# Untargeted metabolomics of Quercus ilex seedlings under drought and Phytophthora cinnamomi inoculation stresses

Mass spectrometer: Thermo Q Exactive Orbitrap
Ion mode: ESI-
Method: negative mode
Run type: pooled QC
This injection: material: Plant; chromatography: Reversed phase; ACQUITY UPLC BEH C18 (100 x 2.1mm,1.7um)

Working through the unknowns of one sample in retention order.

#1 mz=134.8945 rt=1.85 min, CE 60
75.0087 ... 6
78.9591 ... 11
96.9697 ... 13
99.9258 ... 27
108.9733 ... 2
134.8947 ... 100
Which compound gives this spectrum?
Reads as inorganic or metal-containing ion. (p = 0.80)

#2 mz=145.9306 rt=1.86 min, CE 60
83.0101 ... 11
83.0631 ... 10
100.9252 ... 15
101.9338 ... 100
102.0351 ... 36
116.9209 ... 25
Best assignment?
Reads as inorganic or metal-containing ion. (p = 0.80)

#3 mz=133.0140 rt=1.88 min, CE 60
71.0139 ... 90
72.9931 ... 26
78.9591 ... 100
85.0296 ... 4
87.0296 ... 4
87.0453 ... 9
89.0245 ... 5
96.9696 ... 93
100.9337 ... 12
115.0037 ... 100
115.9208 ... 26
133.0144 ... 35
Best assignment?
The ion is C4H5O5-. The spectrum may be mixed.
